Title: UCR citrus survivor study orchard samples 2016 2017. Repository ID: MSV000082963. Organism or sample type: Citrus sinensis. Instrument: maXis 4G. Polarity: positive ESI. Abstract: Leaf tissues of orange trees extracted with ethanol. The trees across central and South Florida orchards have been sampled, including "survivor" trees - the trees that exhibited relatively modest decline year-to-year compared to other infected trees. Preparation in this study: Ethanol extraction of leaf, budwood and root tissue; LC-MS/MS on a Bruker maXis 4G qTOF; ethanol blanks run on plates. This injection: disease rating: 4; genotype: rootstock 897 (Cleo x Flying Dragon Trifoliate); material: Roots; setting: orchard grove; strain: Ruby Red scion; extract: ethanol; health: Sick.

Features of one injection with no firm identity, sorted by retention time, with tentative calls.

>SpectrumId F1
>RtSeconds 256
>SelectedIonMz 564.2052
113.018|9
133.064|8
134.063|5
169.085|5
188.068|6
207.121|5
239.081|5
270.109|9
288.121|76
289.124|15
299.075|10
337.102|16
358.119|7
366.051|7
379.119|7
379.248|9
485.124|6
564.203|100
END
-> Ranked ion formulas (unconfirmed): C31H34NO7S+ (91% of fragment height). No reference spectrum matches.

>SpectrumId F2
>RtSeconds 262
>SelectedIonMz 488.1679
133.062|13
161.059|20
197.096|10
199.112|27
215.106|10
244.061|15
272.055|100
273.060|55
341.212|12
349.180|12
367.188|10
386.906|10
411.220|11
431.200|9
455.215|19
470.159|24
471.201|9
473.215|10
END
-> Ranked ion formulas (unconfirmed): C26H27NNaO7+ (72% of fragment height); C23H31KNO8+ (71% of fragment height). If right, neutral C26H27NO7, [M+Na]+. If C26H27NNaO7+: assigned ions: 470.159 C26H25NNaO6+, 367.188 C23H27O4+, 349.180 C23H25O3+, 272.055 C14H10NO5+, 244.061 C13H10NO4+, 215.106 C14H15O2+, 199.112 C14H15O+, 197.096 C14H13O+, 161.059 C10H9O2+, 133.062 C7H10NaO+. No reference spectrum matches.

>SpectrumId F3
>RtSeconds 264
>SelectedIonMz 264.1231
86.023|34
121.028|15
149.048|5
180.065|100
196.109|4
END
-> C14H18NO4+; most likely C14H17NO4 as [M+H]+. No structure assigned.
Annotated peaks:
  180.065 = C9H10NO3+ loss of C5H8O
  121.028 = C7H5O2+
  86.023 = C3H4NO2+

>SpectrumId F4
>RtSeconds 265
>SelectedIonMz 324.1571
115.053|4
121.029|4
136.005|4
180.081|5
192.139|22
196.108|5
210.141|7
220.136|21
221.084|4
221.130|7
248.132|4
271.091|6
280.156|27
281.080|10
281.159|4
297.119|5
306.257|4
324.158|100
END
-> Ion formula probably C20H22NO3+. A better scan would help confirm this.

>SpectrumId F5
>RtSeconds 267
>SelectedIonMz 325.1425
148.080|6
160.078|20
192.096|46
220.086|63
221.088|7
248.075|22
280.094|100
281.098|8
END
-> Ion formula probably C18H22NaO4+. This ion alone may not settle the call. Much of the strong signal is not assigned to this ion.

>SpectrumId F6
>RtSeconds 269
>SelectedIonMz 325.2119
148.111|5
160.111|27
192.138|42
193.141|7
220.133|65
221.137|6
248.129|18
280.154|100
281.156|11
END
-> C17H29N2O4+; most likely C17H25NO4 as [M+NH4]+. No structure assigned.
Chance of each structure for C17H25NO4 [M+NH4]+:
  COCC(=O)N(c1c(C)cccc1C)C(C)C(=O)OC(C)C 0.34
  something else 0.66
Annotated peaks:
  280.154 = C15H22NO4+ loss of C2H7N
  248.129 = C14H18NO3+ loss of C3H11NO
  220.133 = C13H18NO2+
  192.138 = C12H18NO+
  160.111 = C11H14N+
  148.111 = C10H14N+

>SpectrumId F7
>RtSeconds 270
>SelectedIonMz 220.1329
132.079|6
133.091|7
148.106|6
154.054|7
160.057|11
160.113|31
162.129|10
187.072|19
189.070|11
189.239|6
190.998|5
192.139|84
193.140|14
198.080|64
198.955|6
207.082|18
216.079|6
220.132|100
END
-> Ion formula probably C13H18NO2+.

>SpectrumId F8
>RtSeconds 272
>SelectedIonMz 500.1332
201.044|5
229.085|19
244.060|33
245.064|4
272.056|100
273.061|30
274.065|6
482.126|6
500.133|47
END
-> C28H22NO8+; most likely C28H21NO8 as [M+H]+. No structure assigned. Class: Quinolines and derivatives.
Chance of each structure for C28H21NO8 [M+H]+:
  COc1cc(O)c2c(=O)c3ccc4c(c3[nH]c2c1)OCC(C)(C=Cc1c(O)ccc2ccc(=O)oc12)O4 (in silico) 0.09
  Cn1c2cc(O)cc(O)c2c(=O)c2ccc3c(c21)OCC(C)(C=Cc1c(O)ccc2ccc(=O)oc12)O3 (in silico) 0.06
  something else 0.85
Annotated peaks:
  500.133 = C28H22NO8+ (precursor)
  482.126 = C28H20NO7+ loss of H2O
  272.056 = C14H10NO5+
  244.060 = C13H10NO4+
  229.085 = C14H13O3+

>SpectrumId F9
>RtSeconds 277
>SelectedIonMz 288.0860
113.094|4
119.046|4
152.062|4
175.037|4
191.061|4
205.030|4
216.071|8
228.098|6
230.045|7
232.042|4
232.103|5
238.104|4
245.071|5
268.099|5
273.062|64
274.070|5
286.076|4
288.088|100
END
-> Ion formula probably C15H14NO5+. A better scan would help confirm this.
Annotated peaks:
  288.088 = C15H14NO5+ (precursor)
  274.070 = C14H12NO5+ loss of CH2
  230.045 = C12H8NO4+ loss of C3H6O
  175.037 = C10H7O3+

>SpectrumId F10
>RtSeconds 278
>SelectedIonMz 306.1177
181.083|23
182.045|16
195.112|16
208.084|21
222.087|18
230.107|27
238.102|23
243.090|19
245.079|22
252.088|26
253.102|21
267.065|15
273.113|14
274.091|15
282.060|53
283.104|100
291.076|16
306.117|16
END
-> Precursor loses CH4O to 274.091. Formula: undetermined. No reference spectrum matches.

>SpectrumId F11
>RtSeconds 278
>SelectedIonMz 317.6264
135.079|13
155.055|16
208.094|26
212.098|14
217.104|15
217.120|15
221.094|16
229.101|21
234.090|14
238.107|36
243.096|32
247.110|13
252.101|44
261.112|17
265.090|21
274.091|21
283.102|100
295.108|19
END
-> Formula: undetermined. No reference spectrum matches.

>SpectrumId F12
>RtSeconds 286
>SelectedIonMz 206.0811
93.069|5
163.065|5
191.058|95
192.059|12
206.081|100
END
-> Ion formula probably C11H12NO3+. A better scan would help confirm this.
Annotated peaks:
  206.081 = C11H12NO3+ (precursor)
  93.069 = C7H9+

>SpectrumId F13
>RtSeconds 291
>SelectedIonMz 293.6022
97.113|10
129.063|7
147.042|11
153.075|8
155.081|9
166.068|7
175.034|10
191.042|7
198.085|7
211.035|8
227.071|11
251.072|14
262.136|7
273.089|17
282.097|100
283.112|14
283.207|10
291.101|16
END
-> Formula: undetermined. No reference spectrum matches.

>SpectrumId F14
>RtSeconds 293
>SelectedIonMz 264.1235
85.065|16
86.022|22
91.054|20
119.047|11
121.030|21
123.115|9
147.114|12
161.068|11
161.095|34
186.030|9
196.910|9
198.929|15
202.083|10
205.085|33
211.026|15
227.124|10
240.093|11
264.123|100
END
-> Ion formula probably C14H18NO4+.

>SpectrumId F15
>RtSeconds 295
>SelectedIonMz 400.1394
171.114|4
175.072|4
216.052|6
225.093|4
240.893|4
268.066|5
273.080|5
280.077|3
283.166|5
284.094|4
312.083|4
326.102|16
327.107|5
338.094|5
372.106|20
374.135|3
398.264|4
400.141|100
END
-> Precursor loses C2H4 to 372.106. Formula: undetermined. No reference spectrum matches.

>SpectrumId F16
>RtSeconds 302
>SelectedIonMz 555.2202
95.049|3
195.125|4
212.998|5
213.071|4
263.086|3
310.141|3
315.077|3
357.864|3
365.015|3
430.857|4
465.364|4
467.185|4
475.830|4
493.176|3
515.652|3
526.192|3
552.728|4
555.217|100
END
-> Ion formula probably C28H36NaO10+. This ion alone may not settle the call.

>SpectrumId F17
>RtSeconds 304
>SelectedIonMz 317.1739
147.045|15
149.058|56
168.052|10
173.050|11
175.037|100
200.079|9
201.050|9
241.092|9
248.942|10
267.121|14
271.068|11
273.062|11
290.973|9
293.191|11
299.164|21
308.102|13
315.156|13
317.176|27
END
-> The ion is C19H25O4+.

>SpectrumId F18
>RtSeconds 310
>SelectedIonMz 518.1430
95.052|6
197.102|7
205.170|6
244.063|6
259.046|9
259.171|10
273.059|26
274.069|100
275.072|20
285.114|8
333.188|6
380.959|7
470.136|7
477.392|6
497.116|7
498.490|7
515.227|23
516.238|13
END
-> C28H24NO9+; most likely C28H23NO9 as [M+H]+. No structure assigned. Class: Quinolines and derivatives. A better scan would help confirm this.
Chance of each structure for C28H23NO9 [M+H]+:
  COc1cc(O)c2c(=O)c3ccc(O)c(OC4c5c(ccc6ccc(=O)oc56)OC(C)(C)C4O)c3[nH]c2c1 0.23
  something else 0.77
Annotated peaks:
  274.069 = C14H12NO5+
  273.059 = C11H13O8+

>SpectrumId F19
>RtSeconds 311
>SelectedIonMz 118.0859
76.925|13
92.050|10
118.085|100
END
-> Ion formula probably C5H12NO2+. A better scan would help confirm this.

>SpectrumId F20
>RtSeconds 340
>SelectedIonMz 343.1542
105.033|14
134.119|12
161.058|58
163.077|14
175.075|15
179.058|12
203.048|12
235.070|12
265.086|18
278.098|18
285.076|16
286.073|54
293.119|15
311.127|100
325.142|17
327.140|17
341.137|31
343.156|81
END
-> The ion is C20H23O5+.

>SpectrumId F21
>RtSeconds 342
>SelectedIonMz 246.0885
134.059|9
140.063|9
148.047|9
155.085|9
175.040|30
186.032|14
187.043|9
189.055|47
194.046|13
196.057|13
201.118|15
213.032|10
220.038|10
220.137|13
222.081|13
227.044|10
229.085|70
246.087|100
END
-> C15H13NNaO+; most likely C15H13NO as [M+Na]+. No structure assigned. This ion alone may not settle the call.
Annotated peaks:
  246.087 = C15H13NNaO+ (precursor)
  155.085 = C12H11+ loss of C3H2NNaO
  134.059 = C8H8NO+

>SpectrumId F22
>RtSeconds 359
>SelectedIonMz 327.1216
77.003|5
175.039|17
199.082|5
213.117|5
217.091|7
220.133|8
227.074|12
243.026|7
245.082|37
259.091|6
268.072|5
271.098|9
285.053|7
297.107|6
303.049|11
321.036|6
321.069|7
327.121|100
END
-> Ion formula probably C19H19O5+. A better scan would help confirm this.

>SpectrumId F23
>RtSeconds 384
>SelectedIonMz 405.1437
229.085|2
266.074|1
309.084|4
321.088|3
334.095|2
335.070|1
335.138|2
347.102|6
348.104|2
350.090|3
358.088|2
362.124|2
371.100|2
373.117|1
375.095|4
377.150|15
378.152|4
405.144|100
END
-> C23H21N2O5+; most likely C23H20N2O5 as [M+H]+. No structure assigned.
Annotated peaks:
  405.144 = C23H21N2O5+ (precursor)
  377.150 = C22H21N2O4+ loss of CO
  375.095 = C21H15N2O5+ loss of C2H6
  373.117 = C22H17N2O4+ loss of CH4O
  371.100 = C22H15N2O4+ loss of CH6O
  347.102 = C20H15N2O4+ loss of C3H6O
  335.138 = C20H19N2O3+ loss of C3H2O2
  309.084 = C17H13N2O4+ loss of C6H8O
  229.085 = C14H13O3+

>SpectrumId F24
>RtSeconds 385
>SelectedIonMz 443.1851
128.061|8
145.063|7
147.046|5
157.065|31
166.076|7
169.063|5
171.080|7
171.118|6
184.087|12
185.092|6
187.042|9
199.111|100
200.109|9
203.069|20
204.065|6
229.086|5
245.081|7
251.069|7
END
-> Formula: undetermined. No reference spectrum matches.

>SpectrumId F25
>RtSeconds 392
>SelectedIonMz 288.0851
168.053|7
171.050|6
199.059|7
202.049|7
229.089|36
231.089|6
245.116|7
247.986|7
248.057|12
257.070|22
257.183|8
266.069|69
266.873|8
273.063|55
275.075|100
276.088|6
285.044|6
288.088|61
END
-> C15H14NO5+; most likely C15H13NO5 as [M+H]+. No structure assigned. Much of the strong signal is not assigned to this ion.
